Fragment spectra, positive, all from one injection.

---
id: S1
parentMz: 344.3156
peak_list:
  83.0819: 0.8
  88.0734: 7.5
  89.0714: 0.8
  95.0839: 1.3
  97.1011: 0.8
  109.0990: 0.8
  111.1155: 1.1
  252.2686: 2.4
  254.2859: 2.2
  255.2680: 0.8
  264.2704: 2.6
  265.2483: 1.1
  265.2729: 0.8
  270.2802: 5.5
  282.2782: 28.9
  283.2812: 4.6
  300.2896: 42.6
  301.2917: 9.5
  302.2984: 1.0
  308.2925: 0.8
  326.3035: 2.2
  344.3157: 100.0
Ion formula C20H42NO3+; adduct and structure open. A better scan would help confirm this. RT = 7.4 min.
Annotated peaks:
- 344.3157 = precursor
- 326.3035 = C20H40NO2+ loss of H2O
- 300.2896 = C18H38NO2+ loss of C2H4O
- 282.2782 = C18H36NO+ loss of C2H6O2

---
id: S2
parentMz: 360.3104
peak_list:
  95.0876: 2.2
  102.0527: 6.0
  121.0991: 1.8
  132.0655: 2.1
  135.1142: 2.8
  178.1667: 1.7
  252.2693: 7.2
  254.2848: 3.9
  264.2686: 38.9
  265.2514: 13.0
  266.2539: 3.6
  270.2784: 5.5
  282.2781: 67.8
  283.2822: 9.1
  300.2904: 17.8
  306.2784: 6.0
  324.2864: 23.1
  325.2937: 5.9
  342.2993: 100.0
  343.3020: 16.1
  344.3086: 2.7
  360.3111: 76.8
A weak lead: Cer 20:0;O3, C20H41NO4, [M+H]+. RT = 7.7 min.
Annotated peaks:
- 360.3111 = precursor
- 342.2993 = C20H40NO3+ loss of H2O
- 306.2784 = C20H36NO+ loss of 3 H2O
- 282.2781 = C18H36NO+ loss of C2H6O3
- 270.2784 = C17H36NO+ loss of C3H6O3
- 265.2514 = C18H33O+ loss of C2H9NO3
- 264.2686 = C18H34N+ loss of C2H8O4

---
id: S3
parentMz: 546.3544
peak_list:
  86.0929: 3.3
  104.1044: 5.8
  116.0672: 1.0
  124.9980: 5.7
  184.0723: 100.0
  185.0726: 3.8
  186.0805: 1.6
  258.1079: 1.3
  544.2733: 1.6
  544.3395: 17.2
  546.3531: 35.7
Likely the lipid LPC 20:3 (C28H52NO7P, [M+H]+). RT = 7.5 min.
Annotated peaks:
- 546.3531 = precursor
- 184.0723 = C5H15NO4P+

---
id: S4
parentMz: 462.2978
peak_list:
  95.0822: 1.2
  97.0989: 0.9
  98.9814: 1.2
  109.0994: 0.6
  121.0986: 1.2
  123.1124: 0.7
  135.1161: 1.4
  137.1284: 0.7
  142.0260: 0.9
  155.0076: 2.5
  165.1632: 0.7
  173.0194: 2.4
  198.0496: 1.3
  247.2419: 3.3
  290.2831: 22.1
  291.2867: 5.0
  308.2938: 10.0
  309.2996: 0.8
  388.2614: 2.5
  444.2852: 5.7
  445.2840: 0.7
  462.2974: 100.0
Likely the lipid LPE O-18:3 (C23H44NO6P, [M+H]+). RT = 7.5 min.
Annotated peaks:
- 462.2974 = precursor
- 444.2852 = C23H43NO5P+ loss of H2O
- 308.2938 = C20H38NO+
- 290.2831 = C20H36N+
- 247.2419 = C18H31+
- 173.0194 = C3H10O6P+
- 135.1161 = C10H15+

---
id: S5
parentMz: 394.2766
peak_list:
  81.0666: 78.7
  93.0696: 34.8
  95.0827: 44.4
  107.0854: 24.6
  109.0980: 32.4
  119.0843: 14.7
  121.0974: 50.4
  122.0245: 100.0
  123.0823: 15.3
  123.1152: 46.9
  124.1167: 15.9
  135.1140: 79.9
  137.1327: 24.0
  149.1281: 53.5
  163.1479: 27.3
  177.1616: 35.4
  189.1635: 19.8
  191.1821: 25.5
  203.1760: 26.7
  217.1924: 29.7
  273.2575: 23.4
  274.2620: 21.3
Ion formula C23H40NO2S+; adduct and structure open. A better scan would help confirm this. Some main peaks are unassigned, so the spectrum may be mixed. RT = 7.7 min

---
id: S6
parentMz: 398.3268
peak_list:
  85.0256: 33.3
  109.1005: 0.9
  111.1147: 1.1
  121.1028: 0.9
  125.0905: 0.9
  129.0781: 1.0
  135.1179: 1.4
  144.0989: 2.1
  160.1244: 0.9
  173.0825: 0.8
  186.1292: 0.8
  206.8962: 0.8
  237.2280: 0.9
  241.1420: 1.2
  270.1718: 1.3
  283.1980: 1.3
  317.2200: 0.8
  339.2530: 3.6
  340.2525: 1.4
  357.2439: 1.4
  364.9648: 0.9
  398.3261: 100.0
Ion formula C23H44NO4+; adduct and structure open. RT = 7.4 min

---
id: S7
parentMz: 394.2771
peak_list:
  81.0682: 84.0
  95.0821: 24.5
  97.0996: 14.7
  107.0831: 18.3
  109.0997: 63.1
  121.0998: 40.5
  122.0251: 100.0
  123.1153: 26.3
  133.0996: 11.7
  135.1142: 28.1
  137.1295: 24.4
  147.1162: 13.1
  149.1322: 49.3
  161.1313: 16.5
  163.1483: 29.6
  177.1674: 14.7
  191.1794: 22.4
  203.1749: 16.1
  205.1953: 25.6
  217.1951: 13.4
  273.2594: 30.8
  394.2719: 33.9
Ion formula C23H40NO2S+; adduct and structure open. A better scan would help confirm this. RT = 7.6 min

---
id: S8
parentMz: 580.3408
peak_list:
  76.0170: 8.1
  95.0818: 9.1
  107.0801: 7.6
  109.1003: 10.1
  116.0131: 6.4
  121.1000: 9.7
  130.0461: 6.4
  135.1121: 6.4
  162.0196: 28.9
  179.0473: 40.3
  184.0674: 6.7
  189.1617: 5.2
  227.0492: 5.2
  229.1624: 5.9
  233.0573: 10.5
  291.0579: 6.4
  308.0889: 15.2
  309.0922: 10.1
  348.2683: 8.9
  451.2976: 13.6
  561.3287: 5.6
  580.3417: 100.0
Ion C30H50N3O6S+, likely [M+H]+ of C30H49N3O6S; structure open. RT = 7.4 min.
Annotated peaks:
- 580.3417 = precursor
- 451.2976 = C25H43N2O3S+
- 348.2683 = C25H34N+
- 309.0922 = C19H17O2S+
- 308.0889 = C10H18N3O6S+
- 291.0579 = C17H11N2OS+
- 227.0492 = C12H9N3S+•
- 179.0473 = C5H11N2O3S+
- 135.1121 = C5H15N2O2+
- 121.1000 = C9H13+
- 109.1003 = C8H13+
- 107.0801 = C3H11N2O2+
Ranked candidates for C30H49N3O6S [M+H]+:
- CC(C)=CCCC(C)=CCCC(C)=CCCC(C)=CCNC(CCC(=O)NC(CS)C(=O)NCC(=O)O)C(=O)O (0.39)
- CC(C)=CCCC(C)=CCCC(C)=CCCC(C)=CCSCC(NC(=O)CCC(N)C(=O)O)C(=O)NCC(=O)O (0.24)
- not listed (0.37)

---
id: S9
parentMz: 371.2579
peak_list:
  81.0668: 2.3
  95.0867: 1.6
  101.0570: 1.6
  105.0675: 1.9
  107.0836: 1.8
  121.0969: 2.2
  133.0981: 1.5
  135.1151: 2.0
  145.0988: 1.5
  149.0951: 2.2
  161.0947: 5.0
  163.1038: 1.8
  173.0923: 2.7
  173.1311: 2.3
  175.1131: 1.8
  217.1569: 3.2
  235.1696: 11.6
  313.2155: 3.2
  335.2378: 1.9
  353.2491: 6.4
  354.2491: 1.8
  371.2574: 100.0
Ion formula C24H35O3+; adduct and structure open. A better scan would help confirm this. RT = 7.4 min

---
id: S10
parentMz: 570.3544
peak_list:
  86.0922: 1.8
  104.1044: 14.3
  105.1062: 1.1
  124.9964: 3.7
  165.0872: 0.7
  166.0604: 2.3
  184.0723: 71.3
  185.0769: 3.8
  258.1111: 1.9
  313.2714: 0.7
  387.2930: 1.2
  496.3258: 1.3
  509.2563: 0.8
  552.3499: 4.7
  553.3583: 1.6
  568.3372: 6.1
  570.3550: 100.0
Ion C30H53NO7P+, likely [M+H]+ of C30H52NO7P; structure open. A better scan would help confirm this. RT = 7.5 min.
Annotated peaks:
- 570.3550 = precursor
- 184.0723 = C5H15NO4P+

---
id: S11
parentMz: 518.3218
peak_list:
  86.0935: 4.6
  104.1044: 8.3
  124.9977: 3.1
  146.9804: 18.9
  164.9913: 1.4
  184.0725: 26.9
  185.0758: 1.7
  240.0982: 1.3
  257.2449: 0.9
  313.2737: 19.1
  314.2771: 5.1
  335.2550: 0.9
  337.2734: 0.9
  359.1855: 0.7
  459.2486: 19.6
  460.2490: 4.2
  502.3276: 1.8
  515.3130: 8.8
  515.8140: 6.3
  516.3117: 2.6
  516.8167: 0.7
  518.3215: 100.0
Ion formula C24H50NNaO7P+; adduct and structure open. A better scan would help confirm this. RT = 7.4 min.
Annotated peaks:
- 518.3215 = precursor
- 313.2737 = C19H37O3+
- 164.9913 = C2H7NaO5P+
- 146.9804 = C2H5NaO4P+

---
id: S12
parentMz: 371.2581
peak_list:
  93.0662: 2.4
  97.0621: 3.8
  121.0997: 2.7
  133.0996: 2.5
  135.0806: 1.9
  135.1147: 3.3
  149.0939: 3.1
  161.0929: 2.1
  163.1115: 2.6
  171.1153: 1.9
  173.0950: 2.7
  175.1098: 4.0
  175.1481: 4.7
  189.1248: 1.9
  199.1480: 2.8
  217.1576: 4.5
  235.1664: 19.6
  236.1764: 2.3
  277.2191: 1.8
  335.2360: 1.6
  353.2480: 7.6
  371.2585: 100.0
Ion formula C24H35O3+; adduct and structure open. A better scan would help confirm this. RT = 7.4 min

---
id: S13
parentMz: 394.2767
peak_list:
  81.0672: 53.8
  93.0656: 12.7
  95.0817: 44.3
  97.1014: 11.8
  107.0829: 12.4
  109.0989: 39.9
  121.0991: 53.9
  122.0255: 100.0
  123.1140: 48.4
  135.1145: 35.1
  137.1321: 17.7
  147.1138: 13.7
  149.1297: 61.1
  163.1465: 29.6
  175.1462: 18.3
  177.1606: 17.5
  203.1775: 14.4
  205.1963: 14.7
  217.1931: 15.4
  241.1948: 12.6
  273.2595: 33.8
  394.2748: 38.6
Ion formula C23H40NO2S+; adduct and structure open. A better scan would help confirm this. Some main peaks are unassigned, so the spectrum may be mixed. RT = 7.7 min

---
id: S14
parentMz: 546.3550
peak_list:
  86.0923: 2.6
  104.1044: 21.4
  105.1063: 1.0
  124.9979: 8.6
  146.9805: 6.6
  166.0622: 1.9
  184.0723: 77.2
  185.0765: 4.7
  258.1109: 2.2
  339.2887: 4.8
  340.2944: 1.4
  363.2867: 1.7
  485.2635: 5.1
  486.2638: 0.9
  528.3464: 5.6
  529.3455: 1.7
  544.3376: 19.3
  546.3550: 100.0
Likely the lipid LPC 20:3 (C28H52NO7P, [M+H]+). A better scan would help confirm this. RT = 7.6 min.
Annotated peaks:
- 546.3550 = precursor
- 339.2887 = C21H39O3+
- 184.0723 = C5H15NO4P+

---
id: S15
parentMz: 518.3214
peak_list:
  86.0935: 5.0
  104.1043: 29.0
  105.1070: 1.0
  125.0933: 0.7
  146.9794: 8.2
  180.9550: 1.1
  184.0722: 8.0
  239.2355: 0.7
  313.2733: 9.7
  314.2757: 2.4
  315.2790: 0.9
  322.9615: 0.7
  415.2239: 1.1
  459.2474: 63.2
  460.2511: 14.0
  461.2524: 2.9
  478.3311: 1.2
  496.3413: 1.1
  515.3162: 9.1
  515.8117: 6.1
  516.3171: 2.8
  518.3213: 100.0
Likely the lipid LPC 16:0 (C24H50NO7P, [M+Na]+). A better scan would help confirm this. RT = 7.5 min.
Annotated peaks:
- 459.2474 = C21H41NaO7P+ loss of C3H9N
- 313.2733 = C19H37O3+

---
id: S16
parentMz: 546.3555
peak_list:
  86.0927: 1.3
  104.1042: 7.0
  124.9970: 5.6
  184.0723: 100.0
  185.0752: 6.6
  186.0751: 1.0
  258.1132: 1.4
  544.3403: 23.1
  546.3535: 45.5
Ion C28H53NO7P+, likely [M+H]+ of C28H52NO7P; structure open. A better scan would help confirm this. RT = 7.5 min.
Annotated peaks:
- 546.3535 = precursor
- 184.0723 = C5H15NO4P+

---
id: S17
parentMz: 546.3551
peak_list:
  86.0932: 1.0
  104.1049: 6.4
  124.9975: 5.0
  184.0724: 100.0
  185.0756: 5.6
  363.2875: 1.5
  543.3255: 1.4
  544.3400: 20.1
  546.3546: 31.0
Likely the lipid LPC 20:3 (C28H52NO7P, [M+H]+). RT = 7.5 min.
Annotated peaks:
- 546.3546 = precursor
- 184.0724 = C5H15NO4P+

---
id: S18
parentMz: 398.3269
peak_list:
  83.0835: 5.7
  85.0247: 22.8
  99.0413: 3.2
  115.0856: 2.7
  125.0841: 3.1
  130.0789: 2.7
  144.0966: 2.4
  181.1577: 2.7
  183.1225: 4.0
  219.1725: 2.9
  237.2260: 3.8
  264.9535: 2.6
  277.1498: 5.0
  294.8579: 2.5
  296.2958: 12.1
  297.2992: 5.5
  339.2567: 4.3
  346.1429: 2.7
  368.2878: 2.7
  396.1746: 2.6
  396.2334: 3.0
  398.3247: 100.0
Ion formula C23H44NO4+; adduct and structure open. A better scan would help confirm this. RT = 7.4 min

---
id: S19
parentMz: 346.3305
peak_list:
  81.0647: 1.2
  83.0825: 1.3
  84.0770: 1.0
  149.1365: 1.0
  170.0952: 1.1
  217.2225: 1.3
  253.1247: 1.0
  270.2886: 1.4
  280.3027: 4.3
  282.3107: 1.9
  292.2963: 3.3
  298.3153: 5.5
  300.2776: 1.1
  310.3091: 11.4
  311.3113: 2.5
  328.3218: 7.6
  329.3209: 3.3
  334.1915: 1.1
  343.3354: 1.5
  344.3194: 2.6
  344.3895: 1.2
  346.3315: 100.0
Ion formula probably C20H44NO3+. RT = 7.6 min

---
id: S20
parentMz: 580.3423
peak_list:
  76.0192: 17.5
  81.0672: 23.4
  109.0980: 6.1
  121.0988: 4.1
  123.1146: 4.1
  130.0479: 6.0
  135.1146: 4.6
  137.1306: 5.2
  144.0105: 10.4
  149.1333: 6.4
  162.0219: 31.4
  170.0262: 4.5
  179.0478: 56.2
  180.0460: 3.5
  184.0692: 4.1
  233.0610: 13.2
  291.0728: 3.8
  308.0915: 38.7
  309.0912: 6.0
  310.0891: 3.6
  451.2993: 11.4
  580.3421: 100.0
[M+H]+ of C30H49N3O6S; a weak lead is CC(C)=CCCC(C)=CCCC(C)=CCCC(C)=CCSCC(NC(=O)CCC(N)C(=O)O)C(=O)NCC(=O)O or something close to it. RT = 7.4 min.
Annotated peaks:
- 580.3421 = precursor
- 451.2993 = C28H41N3S+•
- 310.0891 = C18H16NO2S+
- 309.0912 = C17H15N3OS+•
- 308.0915 = C18H14NO4+
- 233.0610 = C11H11N3OS+•
- 170.0262 = C7H8NO2S+
- 162.0219 = C5H8NO3S+
- 144.0105 = C5H6NO2S+
Ranked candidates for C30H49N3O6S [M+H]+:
- CC(C)=CCCC(C)=CCCC(C)=CCCC(C)=CCSCC(NC(=O)CCC(N)C(=O)O)C(=O)NCC(=O)O (0.63)
- CC(C)=CCCC(C)=CCCC(C)=CCCC(C)=CCNC(CCC(=O)NC(CS)C(=O)NCC(=O)O)C(=O)O (0.09)
- not listed (0.28)

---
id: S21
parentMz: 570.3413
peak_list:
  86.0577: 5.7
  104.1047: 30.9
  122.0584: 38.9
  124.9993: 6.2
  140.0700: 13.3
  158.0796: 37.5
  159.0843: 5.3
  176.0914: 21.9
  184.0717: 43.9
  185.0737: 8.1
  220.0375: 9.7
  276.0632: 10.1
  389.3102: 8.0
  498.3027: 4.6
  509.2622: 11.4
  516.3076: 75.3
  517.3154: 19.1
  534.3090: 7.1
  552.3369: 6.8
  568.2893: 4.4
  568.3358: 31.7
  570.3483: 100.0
Neutral losses: 3 H2O to 516.3076. By mass alone: 140.0700 C7H10NO2+. No confident formula. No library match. RT = 7.7 min

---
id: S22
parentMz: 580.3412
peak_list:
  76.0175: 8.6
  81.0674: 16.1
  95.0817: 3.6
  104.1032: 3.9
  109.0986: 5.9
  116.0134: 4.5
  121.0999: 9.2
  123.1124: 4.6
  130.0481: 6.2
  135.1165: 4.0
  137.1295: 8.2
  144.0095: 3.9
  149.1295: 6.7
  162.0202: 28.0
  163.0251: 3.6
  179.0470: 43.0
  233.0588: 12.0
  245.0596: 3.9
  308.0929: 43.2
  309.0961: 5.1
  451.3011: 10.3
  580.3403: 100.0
Ion formula C30H50N3O6S+; adduct and structure open. RT = 7.4 min.
Annotated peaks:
- 580.3403 = precursor
- 245.0596 = C17H9O2+
- 135.1165 = C10H15+
- 121.0999 = C9H13+

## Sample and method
Species: Mus musculus
Mass spectrometer: maXis
Preparation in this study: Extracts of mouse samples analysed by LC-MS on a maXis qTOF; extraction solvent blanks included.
Sample metadata: genotype: Iga knockout; model: MUP-uPA
Study: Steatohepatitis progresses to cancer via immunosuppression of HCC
Keywords: HCC, NAFLD, NASH
